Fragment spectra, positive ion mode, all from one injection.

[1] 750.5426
{392.2925, 79}  {390.2763, 93} [C18H42NNaO4P+]  {387.2880, 86} [C23H40NaO3+]  {361.2733, 307} [C21H38NaO3+]  {359.2575, 64} [C21H36NaO3+]  {185.0767, 100}  {184.0733, 1000}  {133.1014, 55} [C10H13+]  {131.0857, 51} [C10H11+]  {124.9999, 179}  {121.1015, 51}  {119.0857, 97} [C9H11+]  {117.0700, 58} [C9H9+]  {109.1013, 50} [C8H13+]  {107.0859, 68} [C8H11+]  {105.0702, 111} [C8H9+]  {95.0859, 145} [C7H11+]  {93.0702, 170} [C7H9+]  {91.0546, 236} [C7H7+]  {86.0969, 282} [C5H12N+]  {81.0704, 184} [C6H9+]  {79.0547, 183} [C6H7+]  {71.0861, 57} [C5H11+]  {69.0705, 89} [C5H9+]  {67.0548, 227} [C5H7+]  {60.0815, 66} [C3H10N+]  {57.0706, 84} [C4H9+]  {55.0549, 80} [C4H7+]
Tentative composition C41H78NNaO7P+. Likely class: Glycerophospholipids. This ion alone may not settle the call. tR 4.0 min.

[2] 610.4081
{590.6241, 164}  {425.3995, 459} [C27H53O3+]  {307.2988, 181}  {269.3033, 166}  {268.2995, 790} [C18H38N+]  {155.0101, 222} [C3H8O5P+]  {121.1013, 214}  {109.1012, 242} [C8H13+]  {106.0501, 262} [C3H8NO3+]  {105.0702, 236} [C8H9+]  {98.9845, 394} [H4O4P+]  {97.1015, 432} [C7H13+]  {97.0651, 195} [C6H9O+]  {95.0859, 581} [C7H11+]  {93.0702, 335} [C7H9+]  {91.0546, 480} [C7H7+]  {88.0397, 553} [C3H6NO2+]  {85.1016, 370} [C6H13+]  {83.0860, 438} [C6H11+]  {81.0704, 722} [C6H9+]  {79.0547, 429} [C6H7+]  {71.0861, 774} [C5H11+]  {69.0705, 695} [C5H9+]  {69.0341, 289} [C4H5O+]  {67.0549, 644} [C5H7+]  {57.0706, 1000} [C4H9+]  {57.0342, 282} [C3H5O+]  {55.0550, 678} [C4H7+]
C30H61NO9P+; most likely C30H60NO9P as [M+H]+. No structure assigned. Likely class: Glycerophospholipids. tR 3.9 min.

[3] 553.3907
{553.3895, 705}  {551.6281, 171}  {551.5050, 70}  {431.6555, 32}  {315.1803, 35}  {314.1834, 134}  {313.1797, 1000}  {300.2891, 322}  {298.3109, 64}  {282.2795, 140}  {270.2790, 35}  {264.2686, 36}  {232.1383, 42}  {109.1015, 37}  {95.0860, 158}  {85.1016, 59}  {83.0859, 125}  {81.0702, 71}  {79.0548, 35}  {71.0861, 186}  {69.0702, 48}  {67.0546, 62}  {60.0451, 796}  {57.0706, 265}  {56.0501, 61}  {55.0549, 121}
Tentative composition C30H58NaO5S+. A better scan would help confirm this. tR 3.9 min.

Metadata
Acquired on: Q Exactive Plus
Run type: blank
Method: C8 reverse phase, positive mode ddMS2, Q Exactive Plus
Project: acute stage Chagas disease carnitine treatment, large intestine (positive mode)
